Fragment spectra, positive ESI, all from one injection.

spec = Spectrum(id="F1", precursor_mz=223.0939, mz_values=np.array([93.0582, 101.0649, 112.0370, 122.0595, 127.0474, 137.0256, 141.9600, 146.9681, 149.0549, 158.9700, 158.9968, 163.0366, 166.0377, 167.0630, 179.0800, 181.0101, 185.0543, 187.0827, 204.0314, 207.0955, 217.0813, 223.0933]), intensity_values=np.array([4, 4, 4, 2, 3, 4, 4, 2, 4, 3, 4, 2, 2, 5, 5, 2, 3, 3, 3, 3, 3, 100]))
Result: Ion formula probably C10H16NaO4+. A better scan would help confirm this. RT 1.2 min.

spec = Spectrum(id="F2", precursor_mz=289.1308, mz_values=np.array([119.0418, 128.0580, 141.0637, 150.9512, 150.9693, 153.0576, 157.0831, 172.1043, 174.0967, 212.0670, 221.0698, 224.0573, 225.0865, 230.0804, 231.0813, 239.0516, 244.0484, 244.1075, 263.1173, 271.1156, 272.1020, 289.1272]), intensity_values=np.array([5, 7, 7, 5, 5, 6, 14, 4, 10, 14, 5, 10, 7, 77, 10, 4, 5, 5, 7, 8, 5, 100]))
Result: Ion formula probably C14H17N4O3+. A better scan would help confirm this. RT 0.7 min.
Peak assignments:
  289.1272 C14H17N4O3+ precursor
  272.1020 C14H14N3O3+ (NH3 lost)
  244.1075 C13H14N3O2+ (CH3NO lost)
  230.0804 C13H12NO3+ (CH5N3 lost)
  224.0573 C13H8N2O2+•

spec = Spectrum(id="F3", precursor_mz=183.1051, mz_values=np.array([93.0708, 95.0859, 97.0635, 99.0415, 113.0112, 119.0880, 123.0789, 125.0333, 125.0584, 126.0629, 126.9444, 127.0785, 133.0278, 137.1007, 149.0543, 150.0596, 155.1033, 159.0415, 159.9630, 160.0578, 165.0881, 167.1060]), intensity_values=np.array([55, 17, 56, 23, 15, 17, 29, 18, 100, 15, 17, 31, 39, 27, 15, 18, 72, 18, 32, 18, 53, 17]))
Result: Losses from the precursor: CH2O2 + H2O to 119.0880. RT 1.3 min.

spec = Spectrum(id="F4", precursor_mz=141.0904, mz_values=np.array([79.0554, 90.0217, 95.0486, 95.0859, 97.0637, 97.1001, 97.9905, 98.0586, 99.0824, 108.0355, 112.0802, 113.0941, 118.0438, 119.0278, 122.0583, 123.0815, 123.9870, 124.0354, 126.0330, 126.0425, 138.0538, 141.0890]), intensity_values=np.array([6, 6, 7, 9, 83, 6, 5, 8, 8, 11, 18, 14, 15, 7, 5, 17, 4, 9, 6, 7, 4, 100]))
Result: The ion is C8H13O2+. A better scan would help confirm this. RT 1.0 min.
Peak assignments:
  141.0890 C8H13O2+ precursor
  97.1001 C7H13+ (CO2 lost)
  97.0637 C6H9O+ (C2H4O lost)
  95.0859 C7H11+ (CH2O2 lost)
  95.0486 C6H7O+ (C2H6O lost)

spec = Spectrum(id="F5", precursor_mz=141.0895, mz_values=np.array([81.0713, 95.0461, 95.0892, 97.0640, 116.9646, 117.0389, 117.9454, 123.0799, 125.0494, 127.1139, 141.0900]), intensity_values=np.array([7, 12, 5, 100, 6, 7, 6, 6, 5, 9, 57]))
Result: Losses from the precursor: C2H6O to 95.0461. Small ions: 123.0799 C8H11O+. RT 0.7 min.

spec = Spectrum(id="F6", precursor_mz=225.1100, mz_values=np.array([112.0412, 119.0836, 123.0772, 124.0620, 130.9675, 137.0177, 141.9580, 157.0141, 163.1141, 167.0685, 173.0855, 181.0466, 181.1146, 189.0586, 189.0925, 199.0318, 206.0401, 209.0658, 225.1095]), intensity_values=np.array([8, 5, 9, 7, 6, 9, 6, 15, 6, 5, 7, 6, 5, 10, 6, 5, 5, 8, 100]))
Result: Ion formula probably C10H18NaO4+. A better scan would help confirm this. RT 1.0 min.

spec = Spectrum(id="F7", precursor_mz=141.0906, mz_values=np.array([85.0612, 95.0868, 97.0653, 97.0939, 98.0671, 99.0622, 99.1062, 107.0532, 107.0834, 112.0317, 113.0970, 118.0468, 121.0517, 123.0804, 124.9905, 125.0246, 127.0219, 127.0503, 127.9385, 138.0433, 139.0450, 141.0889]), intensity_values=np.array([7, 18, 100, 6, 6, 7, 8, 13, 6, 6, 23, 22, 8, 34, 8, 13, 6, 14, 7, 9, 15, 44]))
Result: The ion is C8H13O2+. A better scan would help confirm this. RT 1.0 min.

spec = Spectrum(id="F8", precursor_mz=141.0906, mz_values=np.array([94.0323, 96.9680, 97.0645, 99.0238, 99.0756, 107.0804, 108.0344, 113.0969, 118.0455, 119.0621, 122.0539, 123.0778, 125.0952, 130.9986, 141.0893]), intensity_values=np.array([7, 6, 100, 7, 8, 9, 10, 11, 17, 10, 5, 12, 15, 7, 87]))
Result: The ion is C8H13O2+. A better scan would help confirm this. RT 1.0 min.
Peak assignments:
  141.0893 C8H13O2+ precursor
  97.0645 C6H9O+ (C2H4O lost)

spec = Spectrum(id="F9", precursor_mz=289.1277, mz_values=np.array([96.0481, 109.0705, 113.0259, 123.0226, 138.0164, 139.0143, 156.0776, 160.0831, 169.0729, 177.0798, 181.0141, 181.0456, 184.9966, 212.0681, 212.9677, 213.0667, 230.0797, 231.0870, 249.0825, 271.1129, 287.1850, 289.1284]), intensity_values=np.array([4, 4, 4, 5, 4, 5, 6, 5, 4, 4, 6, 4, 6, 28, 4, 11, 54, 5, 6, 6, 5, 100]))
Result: No annotation. RT 0.7 min.

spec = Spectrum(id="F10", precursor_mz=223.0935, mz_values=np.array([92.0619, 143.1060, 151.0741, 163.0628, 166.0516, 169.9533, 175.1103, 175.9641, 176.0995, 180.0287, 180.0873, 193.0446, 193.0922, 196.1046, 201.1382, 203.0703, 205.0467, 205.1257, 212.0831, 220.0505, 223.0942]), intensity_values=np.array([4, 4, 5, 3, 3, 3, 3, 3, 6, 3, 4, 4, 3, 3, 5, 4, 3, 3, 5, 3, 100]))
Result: Ion formula probably C10H16NaO4+. A better scan would help confirm this. RT 1.1 min.

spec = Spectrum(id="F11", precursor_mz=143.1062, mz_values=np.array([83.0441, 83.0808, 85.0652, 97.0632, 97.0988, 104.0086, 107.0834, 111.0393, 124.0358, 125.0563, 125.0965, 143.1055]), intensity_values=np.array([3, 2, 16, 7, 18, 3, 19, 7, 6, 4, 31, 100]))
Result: Ion formula probably C8H15O2+. A better scan would help confirm this. RT 0.8 min.

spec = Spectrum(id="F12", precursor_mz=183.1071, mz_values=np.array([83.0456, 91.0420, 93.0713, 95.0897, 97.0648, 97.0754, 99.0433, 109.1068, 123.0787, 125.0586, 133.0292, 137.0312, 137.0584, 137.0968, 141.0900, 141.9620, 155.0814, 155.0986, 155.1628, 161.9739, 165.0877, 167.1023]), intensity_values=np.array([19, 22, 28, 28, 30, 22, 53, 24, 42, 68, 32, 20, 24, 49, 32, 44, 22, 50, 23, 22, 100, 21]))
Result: Losses from the precursor: C2H2O3 to 109.1068. RT 1.3 min.

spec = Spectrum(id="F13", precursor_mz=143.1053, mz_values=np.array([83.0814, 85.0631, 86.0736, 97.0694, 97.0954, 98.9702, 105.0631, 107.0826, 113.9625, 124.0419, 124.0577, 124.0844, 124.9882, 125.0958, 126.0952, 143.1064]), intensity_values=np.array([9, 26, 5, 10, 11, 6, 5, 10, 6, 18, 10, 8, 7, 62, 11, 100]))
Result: Losses from the precursor: 2 H2O to 107.0826. Small ions: 125.0958 C8H13O+. RT 0.8 min.

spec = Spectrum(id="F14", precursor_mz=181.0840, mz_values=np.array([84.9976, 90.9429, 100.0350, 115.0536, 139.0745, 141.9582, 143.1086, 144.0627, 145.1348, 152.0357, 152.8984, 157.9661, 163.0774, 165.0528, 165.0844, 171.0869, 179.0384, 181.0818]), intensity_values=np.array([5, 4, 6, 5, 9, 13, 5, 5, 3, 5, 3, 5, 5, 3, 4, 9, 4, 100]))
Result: Ion formula probably C8H14NaO3+. A better scan would help confirm this. RT 1.0 min.

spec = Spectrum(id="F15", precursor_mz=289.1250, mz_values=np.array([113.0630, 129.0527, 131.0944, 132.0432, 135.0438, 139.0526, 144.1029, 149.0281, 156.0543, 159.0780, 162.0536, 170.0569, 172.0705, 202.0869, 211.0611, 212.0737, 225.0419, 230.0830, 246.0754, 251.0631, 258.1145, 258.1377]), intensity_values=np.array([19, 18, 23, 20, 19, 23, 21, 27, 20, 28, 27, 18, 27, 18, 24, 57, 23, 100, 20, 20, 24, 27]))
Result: Small ions: 172.0705 C6H10N3O3+. RT 0.6 min.
